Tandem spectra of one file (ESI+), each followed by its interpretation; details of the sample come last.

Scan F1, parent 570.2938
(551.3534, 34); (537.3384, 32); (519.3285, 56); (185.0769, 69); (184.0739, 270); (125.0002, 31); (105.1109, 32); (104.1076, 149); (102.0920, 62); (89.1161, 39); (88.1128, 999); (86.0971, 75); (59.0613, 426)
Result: Small ions: 104.1076 C5H14NO+, 88.1128 C5H14N+, 86.0971 C5H12N+, 59.0613 C2H7N2+. It comes off at 113 s.

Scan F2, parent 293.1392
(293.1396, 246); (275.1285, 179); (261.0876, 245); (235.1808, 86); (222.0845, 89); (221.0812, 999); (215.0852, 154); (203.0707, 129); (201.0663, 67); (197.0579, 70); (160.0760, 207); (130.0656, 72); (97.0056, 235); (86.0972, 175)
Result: Mass differences fit H2O to 275.1285. Small ions: 130.0656 C9H8N+, 86.0972 C5H12N+. Commonly read as 86.0972 (leucine or isoleucine immonium), though other structures fit. It comes off at 114 s.

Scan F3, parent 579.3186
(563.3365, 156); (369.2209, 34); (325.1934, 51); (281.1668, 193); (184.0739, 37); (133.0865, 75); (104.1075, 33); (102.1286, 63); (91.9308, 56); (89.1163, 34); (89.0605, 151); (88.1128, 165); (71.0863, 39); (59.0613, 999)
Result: Small ions: 102.1286 C6H16N+, 89.0605 C4H9O2+, 88.1128 C5H14N+, 59.0613 C2H7N2+. Commonly read as 89.0605 (polyethylene glycol unit), though other structures fit. It comes off at 208 s.

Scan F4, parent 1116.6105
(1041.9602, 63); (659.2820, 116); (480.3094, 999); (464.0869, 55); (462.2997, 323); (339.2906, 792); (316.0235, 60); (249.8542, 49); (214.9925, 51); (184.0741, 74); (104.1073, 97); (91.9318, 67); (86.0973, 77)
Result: Small ions: 104.1073 C5H14NO+, 86.0973 C5H12N+. It comes off at 251 s.

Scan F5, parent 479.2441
(339.2899, 56) (C21H39O3+ (C2H2Cl2N2O lost)); (184.0739, 41); (163.0160, 68); (125.0002, 63) (C3H6ClO3+); (104.1077, 43) (C5H14NO+); (88.1128, 201) (C5H14N+); (86.0972, 247) (C5H12N+); (59.0613, 999) (C2H7N2+)
Result: Ion formula probably C23H41Cl2N2O4+. Another ion of the same compound would help confirm this. It comes off at 257 s.

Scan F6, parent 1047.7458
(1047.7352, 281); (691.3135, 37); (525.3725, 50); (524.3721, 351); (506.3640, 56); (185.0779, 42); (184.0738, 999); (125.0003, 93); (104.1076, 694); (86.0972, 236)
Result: Small ions: 104.1076 C5H14NO+, 86.0972 C5H12N+. Commonly read as 104.1076 (choline), though other structures fit. It comes off at 294 s.

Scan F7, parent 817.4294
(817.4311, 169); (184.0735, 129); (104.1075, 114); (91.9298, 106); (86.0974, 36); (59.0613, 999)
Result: Small ions: 104.1075 C5H14NO+, 59.0613 C2H7N2+. It comes off at 296 s.

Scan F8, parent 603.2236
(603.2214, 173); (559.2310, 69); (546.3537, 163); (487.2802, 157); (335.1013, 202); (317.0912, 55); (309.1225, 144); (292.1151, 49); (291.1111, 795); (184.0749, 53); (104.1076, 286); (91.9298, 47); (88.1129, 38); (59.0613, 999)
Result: Small ions: 104.1076 C5H14NO+, 59.0613 C2H7N2+. Commonly read as 104.1076 (choline), though other structures fit. It comes off at 301 s.

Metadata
Source: Homo sapiens
Mass spectrometer: Q-Exactive
Study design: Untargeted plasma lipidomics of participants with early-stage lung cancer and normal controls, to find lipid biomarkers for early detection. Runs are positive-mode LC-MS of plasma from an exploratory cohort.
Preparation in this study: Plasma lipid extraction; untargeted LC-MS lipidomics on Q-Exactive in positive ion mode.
Sample: clinical group: early-stage lung cancer; method: positive mode LC-MS, Q-Exactive; material: plasma
Study: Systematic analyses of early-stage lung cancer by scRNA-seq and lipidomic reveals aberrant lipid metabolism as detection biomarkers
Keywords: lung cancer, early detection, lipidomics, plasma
